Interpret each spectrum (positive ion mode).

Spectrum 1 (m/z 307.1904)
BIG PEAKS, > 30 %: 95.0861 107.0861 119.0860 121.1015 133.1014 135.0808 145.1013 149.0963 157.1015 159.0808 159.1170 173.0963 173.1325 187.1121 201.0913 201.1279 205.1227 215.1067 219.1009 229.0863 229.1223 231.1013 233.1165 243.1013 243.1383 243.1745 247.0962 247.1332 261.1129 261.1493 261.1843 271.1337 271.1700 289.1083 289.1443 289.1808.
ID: Best ion formula, uncertain: C18H27O4+. RT 3.7 min.
Peak formulas, by exact mass: 289.1808 C18H25O3+ (H2O lost); 271.1700 C18H23O2+ (2 H2O lost); 261.1493 C16H21O3+ (C2H6O lost); 247.1332 C15H19O3+ (C3H8O lost); 243.1745 C17H23O+ (CH2O2 + H2O lost); 243.1383 C16H19O2+ (C2H8O2 lost); 229.1223 C15H17O2+ (C3H10O2 lost); 205.1227 C13H17O2+; 201.1279 C14H17O+; 187.1121 C13H15O+; 173.1325 C13H17+; 173.0963 C12H13O+; 159.1170 C12H15+; 159.0808 C11H11O+; 157.1015 C12H13+; 149.0963 C10H13O+; 145.1013 C11H13+; 135.0808 C9H11O+; 133.1014 C10H13+; 121.1015 C9H13+; 119.0860 C9H11+; 107.0861 C8H11+; 95.0861 C7H11+

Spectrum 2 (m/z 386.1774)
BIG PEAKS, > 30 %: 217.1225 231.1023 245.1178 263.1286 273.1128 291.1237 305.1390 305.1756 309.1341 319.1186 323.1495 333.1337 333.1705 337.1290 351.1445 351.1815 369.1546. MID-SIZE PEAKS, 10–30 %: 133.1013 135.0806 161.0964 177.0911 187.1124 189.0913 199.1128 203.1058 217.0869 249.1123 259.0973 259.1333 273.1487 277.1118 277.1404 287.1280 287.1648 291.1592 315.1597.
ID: By mass alone: 133.1013 C10H13+. No formula scored well. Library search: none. RT 3.9 min.

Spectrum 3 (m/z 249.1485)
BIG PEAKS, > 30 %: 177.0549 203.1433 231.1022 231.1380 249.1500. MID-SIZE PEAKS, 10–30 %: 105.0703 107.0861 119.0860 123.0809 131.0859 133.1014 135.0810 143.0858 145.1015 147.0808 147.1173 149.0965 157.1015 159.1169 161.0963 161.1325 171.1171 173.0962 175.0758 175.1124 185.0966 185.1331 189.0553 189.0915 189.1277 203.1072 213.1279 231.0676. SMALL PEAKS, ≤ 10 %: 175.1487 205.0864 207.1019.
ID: Likely formula C15H20O3 ([M+H]+, ion C15H21O3+). RT 3.9 min.
Peak formulas, by exact mass: 249.1500 C15H21O3+ (precursor); 231.1380 C15H19O2+ (H2O lost); 213.1279 C15H17O+ (2 H2O lost); 207.1019 C12H15O3+ (C3H6 lost); 205.0864 C12H13O3+ (C3H8 lost); 203.1433 C14H19O+ (CH2O2 lost); 203.1072 C13H15O2+ (C2H6O lost); 189.1277 C13H17O+ (C2H4O2 lost); 189.0915 C12H13O2+ (C3H8O lost); 185.1331 C14H17+ (CH2O2 + H2O lost); 185.0966 C13H13O+ (C2H8O2 lost); 177.0549 C10H9O3+ (C5H12 lost); 175.1487 C13H19+ (C2H2O3 lost); 175.1124 C12H15O+ (C3H6O2 lost); 175.0758 C11H11O2+ (C4H10O lost); 173.0962 C12H13O+ (C3H8O2 lost); 171.1171 C13H15+ (C2H6O3 lost); 161.1325 C12H17+ (C3H4O3 lost); 161.0963 C11H13O+ (C4H8O2 lost); 159.1169 C12H15+ (C3H6O3 lost); 157.1015 C12H13+ (C3H8O3 lost); 149.0965 C10H13O+; 147.1173 C11H15+; 147.0808 C10H11O+; 145.1015 C11H13+; 143.0858 C11H11+; 135.0810 C9H11O+; 133.1014 C10H13+; 131.0859 C10H11+; 123.0809 C8H11O+; 119.0860 C9H11+; 107.0861 C8H11+; 105.0703 C8H9+

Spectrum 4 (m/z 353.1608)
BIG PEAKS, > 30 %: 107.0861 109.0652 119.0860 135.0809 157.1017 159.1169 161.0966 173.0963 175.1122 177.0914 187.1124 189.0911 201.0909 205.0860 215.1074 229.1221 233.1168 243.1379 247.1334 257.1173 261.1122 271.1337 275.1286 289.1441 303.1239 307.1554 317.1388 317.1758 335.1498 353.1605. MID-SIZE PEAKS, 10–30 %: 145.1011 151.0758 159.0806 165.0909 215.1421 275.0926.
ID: Likely formula C18H24O7 ([M+H]+, ion C18H25O7+). This scan alone may not settle the call. RT 3.8 min.
Peak formulas, by exact mass: 353.1605 C18H25O7+ (precursor); 335.1498 C18H23O6+ (H2O lost); 317.1388 C18H21O5+ (2 H2O lost); 307.1554 C17H23O5+ (CH2O2 lost); 303.1239 C17H19O5+ (CH6O2 lost); 289.1441 C17H21O4+ (CH2O2 + H2O lost); 275.1286 C16H19O4+ (C2H6O3 lost); 275.0926 C15H15O5+ (C3H10O2 lost); 271.1337 C17H19O3+ (CH6O4 lost); 261.1122 C15H17O4+ (C3H8O3 lost); 257.1173 C16H17O3+ (C2H8O4 lost); 247.1334 C15H19O3+; 243.1379 C16H19O2+; 229.1221 C15H17O2+; 215.1074 C14H15O2+; 205.0860 C12H13O3+; 201.0909 C13H13O2+; 189.0911 C12H13O2+; 187.1124 C13H15O+; 177.0914 C11H13O2+; 175.1122 C12H15O+; 173.0963 C12H13O+; 165.0909 C10H13O2+; 161.0966 C11H13O+; 159.1169 C12H15+; 159.0806 C11H11O+; 157.1017 C12H13+; 151.0758 C9H11O2+; 145.1011 C11H13+; 135.0809 C9H11O+; 119.0860 C9H11+; 109.0652 C7H9O+; 107.0861 C8H11+

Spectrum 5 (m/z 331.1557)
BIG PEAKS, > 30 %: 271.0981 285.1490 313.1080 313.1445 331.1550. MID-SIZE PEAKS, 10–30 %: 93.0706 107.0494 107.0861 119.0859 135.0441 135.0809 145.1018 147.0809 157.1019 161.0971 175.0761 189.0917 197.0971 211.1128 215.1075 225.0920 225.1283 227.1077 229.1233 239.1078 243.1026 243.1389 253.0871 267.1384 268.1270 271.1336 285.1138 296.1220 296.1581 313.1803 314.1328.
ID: Best ion formula, uncertain: C19H23O5+. This scan alone may not settle the call. RT 3.9 min.
Peak formulas, by exact mass: 331.1550 C19H23O5+ (precursor); 313.1445 C19H21O4+ (H2O lost); 285.1490 C18H21O3+ (CH2O2 lost); 285.1138 C17H17O4+ (C2H6O lost); 271.1336 C17H19O3+ (C2H4O2 lost); 271.0981 C16H15O4+ (C3H8O lost); 267.1384 C18H19O2+ (CH2O2 + H2O lost); 253.0871 C16H13O3+ (C3H10O2 lost); 243.1389 C16H19O2+ (C3H4O3 lost); 243.1026 C15H15O3+ (C4H8O2 lost); 239.1078 C16H15O2+ (C3H8O3 lost); 229.1233 C15H17O2+; 227.1077 C15H15O2+; 225.1283 C16H17O+; 225.0920 C15H13O2+; 215.1075 C14H15O2+; 211.1128 C15H15O+; 197.0971 C14H13O+; 189.0917 C12H13O2+; 175.0761 C11H11O2+; 161.0971 C11H13O+; 157.1019 C12H13+; 147.0809 C10H11O+; 145.1018 C11H13+; 135.0809 C9H11O+; 135.0441 C8H7O2+; 119.0859 C9H11+; 107.0861 C8H11+; 107.0494 C7H7O+; 93.0706 C7H9+

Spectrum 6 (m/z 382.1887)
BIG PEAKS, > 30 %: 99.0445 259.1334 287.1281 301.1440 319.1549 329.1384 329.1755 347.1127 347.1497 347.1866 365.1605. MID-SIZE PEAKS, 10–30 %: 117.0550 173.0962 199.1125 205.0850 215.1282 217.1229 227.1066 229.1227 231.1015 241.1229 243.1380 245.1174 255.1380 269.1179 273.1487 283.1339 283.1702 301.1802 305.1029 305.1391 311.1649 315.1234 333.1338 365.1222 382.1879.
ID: Reads as metal adduct ion. RT 3.9 min.

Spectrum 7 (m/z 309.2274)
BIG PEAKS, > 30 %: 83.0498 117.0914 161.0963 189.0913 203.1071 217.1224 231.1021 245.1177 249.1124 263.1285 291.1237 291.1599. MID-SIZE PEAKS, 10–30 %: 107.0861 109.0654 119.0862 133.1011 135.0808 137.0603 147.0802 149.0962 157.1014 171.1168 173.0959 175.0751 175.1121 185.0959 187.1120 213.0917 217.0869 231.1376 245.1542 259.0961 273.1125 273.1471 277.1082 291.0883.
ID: Likely formula C15H32O6 ([M+H]+, ion C15H33O6+). Much of the strong signal is not assigned to this ion. RT 3.7 min.

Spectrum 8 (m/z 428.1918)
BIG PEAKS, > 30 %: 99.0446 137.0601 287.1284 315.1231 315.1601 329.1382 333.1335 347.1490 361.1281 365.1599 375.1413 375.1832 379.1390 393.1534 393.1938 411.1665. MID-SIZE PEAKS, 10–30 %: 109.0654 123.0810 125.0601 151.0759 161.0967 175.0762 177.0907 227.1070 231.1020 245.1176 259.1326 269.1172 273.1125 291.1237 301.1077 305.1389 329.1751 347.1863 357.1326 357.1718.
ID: Likely formula C20H26O9 ([M+NH4]+, ion C20H30NO9+). RT 3.8 min.
Peak formulas, by exact mass: 411.1665 C20H27O9+ (NH3 lost); 379.1390 C19H23O8+ (CH7NO lost); 365.1599 C19H25O7+ (CH5NO2 lost); 361.1281 C19H21O7+ (CH9NO2 lost); 347.1490 C19H23O6+ (CH7NO3 lost); 333.1335 C18H21O6+ (C2H9NO3 lost); 329.1382 C19H21O5+ (CH9NO4 lost); 315.1601 C19H23O4+; 315.1231 C18H19O5+; 305.1389 C17H21O5+; 301.1077 C17H17O5+; 291.1237 C16H19O5+; 287.1284 C17H19O4+; 269.1172 C17H17O3+; 245.1176 C15H17O3+; 231.1020 C14H15O3+; 227.1070 C15H15O2+; 175.0762 C11H11O2+; 161.0967 C11H13O+; 151.0759 C9H11O2+; 137.0601 C8H9O2+; 125.0601 C7H9O2+; 123.0810 C8H11O+; 109.0654 C7H9O+; 99.0446 C5H7O2+

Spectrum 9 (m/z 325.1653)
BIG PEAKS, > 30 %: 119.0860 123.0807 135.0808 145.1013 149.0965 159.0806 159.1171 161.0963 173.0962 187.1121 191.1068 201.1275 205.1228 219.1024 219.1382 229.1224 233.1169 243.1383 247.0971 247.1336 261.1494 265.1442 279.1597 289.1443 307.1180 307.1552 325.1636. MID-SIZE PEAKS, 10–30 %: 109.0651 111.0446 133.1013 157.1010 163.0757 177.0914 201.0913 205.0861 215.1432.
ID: Mass differences fit H2O to 307.1552, 2 H2O to 289.1443, C2H4O2 to 265.1442, CH2O2 + H2O to 261.1494. Ranked ion formulas (unconfirmed): C17H25O6+ (score 0.89, explains 100%). If right, neutral C17H24O6, [M+H]+. Assuming C17H25O6+: peaks explained: 307.1552 C17H23O5+, 289.1443 C17H21O4+, 279.1597 C16H23O4+, 265.1442 C15H21O4+, 261.1494 C16H21O3+, 247.1336 C15H19O3+, 247.0971 C14H15O4+, 243.1383 C16H19O2+, 229.1224 C15H17O2+, 219.1382 C14H19O2+, 219.1024 C13H15O3+, 215.1432 C15H19O+, 205.1228 C13H17O2+, 205.0861 C12H13O3+, 201.1275 C14H17O+, 191.1068 C12H15O2+, 187.1121 C13H15O+, 177.0914 C11H13O2+, 173.0962 C12H13O+, 163.0757 C10H11O2+, 161.0963 C11H13O+, 159.1171 C12H15+, 159.0806 C11H11O+, 157.1010 C12H13+, 149.0965 C10H13O+, 145.1013 C11H13+, 135.0808 C9H11O+, 133.1013 C10H13+, 123.0807 C8H11O+, 119.0860 C9H11+, 111.0446 C6H7O2+, 109.0651 C7H9O+. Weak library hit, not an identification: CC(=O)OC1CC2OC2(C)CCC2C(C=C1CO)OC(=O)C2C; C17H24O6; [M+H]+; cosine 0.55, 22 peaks. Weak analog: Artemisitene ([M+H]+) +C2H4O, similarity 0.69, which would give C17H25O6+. RT 3.9 min.

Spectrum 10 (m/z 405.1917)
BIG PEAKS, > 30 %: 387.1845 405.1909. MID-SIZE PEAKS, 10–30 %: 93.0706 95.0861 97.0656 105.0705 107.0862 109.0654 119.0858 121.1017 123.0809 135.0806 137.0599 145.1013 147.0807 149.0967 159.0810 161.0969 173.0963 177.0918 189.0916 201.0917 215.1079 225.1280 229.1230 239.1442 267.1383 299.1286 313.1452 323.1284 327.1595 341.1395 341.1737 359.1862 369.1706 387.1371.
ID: Likely formula C22H28O7 ([M+H]+, ion C22H29O7+). RT 3.9 min.
Peak formulas, by exact mass: 405.1909 C22H29O7+ (precursor); 369.1706 C22H25O5+ (2 H2O lost); 359.1862 C21H27O5+ (CH2O2 lost); 341.1395 C20H21O5+ (C2H8O2 lost); 327.1595 C20H23O4+ (C2H6O3 lost); 323.1284 C20H19O4+ (C2H10O3 lost); 313.1452 C19H21O4+ (C3H8O3 lost); 299.1286 C18H19O4+; 267.1383 C18H19O2+; 239.1442 C17H19O+; 229.1230 C15H17O2+; 225.1280 C16H17O+; 215.1079 C14H15O2+; 201.0917 C13H13O2+; 189.0916 C12H13O2+; 177.0918 C11H13O2+; 173.0963 C12H13O+; 161.0969 C11H13O+; 159.0810 C11H11O+; 149.0967 C10H13O+; 147.0807 C10H11O+; 145.1013 C11H13+; 137.0599 C8H9O2+; 135.0806 C9H11O+; 123.0809 C8H11O+; 121.1017 C9H13+; 119.0858 C9H11+; 109.0654 C7H9O+; 107.0862 C8H11+; 105.0705 C8H9+; 97.0656 C6H9O+; 95.0861 C7H11+; 93.0706 C7H9+

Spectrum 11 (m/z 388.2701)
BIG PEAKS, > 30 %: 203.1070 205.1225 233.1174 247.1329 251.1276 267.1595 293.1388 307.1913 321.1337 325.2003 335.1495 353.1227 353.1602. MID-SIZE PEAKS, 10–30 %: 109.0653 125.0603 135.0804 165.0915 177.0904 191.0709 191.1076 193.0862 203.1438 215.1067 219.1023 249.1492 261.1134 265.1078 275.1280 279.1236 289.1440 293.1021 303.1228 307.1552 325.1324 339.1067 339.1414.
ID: Likely formula C20H34O6 ([M+NH4]+, ion C20H38NO6+). Much of the strong signal is not assigned to this ion. RT 3.8 min.

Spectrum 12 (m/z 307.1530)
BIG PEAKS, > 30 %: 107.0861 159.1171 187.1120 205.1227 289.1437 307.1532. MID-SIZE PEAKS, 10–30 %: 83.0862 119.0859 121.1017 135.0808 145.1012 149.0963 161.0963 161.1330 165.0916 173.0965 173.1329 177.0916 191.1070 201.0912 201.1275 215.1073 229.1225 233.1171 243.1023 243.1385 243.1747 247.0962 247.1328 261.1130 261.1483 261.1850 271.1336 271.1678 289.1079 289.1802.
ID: Mass differences fit H2O to 289.1437, C2H6O to 261.1130, C2H4O2 to 247.1328, CH2O2 + H2O to 243.1385. Ranked ion formulas (unconfirmed): C17H23O5+ (score 0.86, explains 87%). If right, neutral C17H22O5, [M+H]+. Assuming C17H23O5+: peaks explained: 289.1437 C17H21O4+, 271.1336 C17H19O3+, 261.1483 C16H21O3+, 261.1130 C15H17O4+, 247.1328 C15H19O3+, 243.1385 C16H19O2+, 243.1023 C15H15O3+, 233.1171 C14H17O3+, 229.1225 C15H17O2+, 215.1073 C14H15O2+, 205.1227 C13H17O2+, 201.1275 C14H17O+, 201.0912 C13H13O2+, 191.1070 C12H15O2+, 187.1120 C13H15O+, 177.0916 C11H13O2+, 173.1329 C13H17+, 173.0965 C12H13O+, 165.0916 C10H13O2+, 161.1330 C12H17+, 161.0963 C11H13O+, 159.1171 C12H15+, 149.0963 C10H13O+, 145.1012 C11H13+, 135.0808 C9H11O+, 121.1017 C9H13+, 119.0859 C9H11+, 107.0861 C8H11+, 83.0862 C6H11+. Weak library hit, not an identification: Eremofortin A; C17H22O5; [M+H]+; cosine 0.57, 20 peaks. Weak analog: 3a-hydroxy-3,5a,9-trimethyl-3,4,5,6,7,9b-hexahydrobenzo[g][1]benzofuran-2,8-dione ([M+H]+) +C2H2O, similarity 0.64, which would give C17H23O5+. RT 3.8 min.

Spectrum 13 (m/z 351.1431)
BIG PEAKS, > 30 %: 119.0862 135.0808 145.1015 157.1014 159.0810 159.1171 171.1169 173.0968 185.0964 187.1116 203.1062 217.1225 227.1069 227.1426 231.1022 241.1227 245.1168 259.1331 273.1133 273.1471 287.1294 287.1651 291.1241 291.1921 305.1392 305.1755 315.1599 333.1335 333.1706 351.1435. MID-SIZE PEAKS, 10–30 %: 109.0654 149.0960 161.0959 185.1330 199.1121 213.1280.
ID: Likely formula C18H22O7 ([M+H]+, ion C18H23O7+). RT 4.0 min.
Peak formulas, by exact mass: 351.1435 C18H23O7+ (precursor); 333.1335 C18H21O6+ (H2O lost); 305.1392 C17H21O5+ (CH2O2 lost); 291.1241 C16H19O5+ (C2H4O2 lost); 287.1294 C17H19O4+ (CH2O2 + H2O lost); 273.1133 C16H17O4+ (C2H6O3 lost); 259.1331 C16H19O3+ (C2H4O4 lost); 241.1227 C16H17O2+; 231.1022 C14H15O3+; 227.1069 C15H15O2+; 217.1225 C14H17O2+; 213.1280 C15H17O+; 199.1121 C14H15O+; 187.1116 C13H15O+; 185.1330 C14H17+; 185.0964 C13H13O+; 173.0968 C12H13O+; 171.1169 C13H15+; 161.0959 C11H13O+; 159.1171 C12H15+; 159.0810 C11H11O+; 157.1014 C12H13+; 149.0960 C10H13O+; 145.1015 C11H13+; 135.0808 C9H11O+; 119.0862 C9H11+; 109.0654 C7H9O+

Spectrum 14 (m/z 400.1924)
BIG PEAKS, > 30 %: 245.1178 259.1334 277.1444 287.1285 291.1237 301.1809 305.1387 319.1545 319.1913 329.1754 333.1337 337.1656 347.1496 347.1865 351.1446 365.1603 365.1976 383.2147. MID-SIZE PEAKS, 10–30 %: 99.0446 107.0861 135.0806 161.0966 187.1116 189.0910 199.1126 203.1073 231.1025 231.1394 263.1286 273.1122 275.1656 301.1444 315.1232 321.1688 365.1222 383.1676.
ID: Reads as metal adduct ion. RT 4.0 min.

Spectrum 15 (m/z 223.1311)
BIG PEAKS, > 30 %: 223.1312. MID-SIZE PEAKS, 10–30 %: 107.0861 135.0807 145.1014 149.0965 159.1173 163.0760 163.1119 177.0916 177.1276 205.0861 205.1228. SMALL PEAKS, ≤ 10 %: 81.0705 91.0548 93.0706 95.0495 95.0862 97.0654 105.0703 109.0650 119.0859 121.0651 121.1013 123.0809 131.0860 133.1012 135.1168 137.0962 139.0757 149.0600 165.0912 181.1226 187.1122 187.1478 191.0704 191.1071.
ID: Best ion formula, uncertain: C11H20NaO3+. This spectrum alone may not be enough to confirm it. RT 4.0 min.
Peak formulas, by exact mass: 223.1312 C11H20NaO3+ (precursor); 181.1226 C11H17O2+ (H3NaO lost); 163.1119 C11H15O+ (H5NaO2 lost); 149.0965 C10H13O+ (CH7NaO2 lost); 145.1014 C11H13+ (H7NaO3 lost); 139.0757 C8H11O2+ (C3H9NaO lost); 137.0962 C9H13O+ (C2H7NaO2 lost); 135.1168 C10H15+ (CH5NaO3 lost); 135.0807 C9H11O+ (C2H9NaO2 lost); 133.1012 C10H13+ (CH7NaO3 lost); 131.0860 C10H11+ (CH9NaO3 lost); 123.0809 C8H11O+; 121.1013 C9H13+; 121.0651 C8H9O+; 119.0859 C9H11+; 109.0650 C7H9O+; 107.0861 C8H11+; 105.0703 C8H9+; 97.0654 C6H9O+; 95.0862 C7H11+; 95.0495 C6H7O+; 93.0706 C7H9+; 91.0548 C7H7+; 81.0705 C6H9+

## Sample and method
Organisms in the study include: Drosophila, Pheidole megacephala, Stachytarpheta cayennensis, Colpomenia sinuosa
Mass spectrometer: Q Exactive
Material: seawater dissolved organic matter
Extract: methanol (100%)
Latitude and longitude as deposited: 21.59 N, 157.96 W
Method: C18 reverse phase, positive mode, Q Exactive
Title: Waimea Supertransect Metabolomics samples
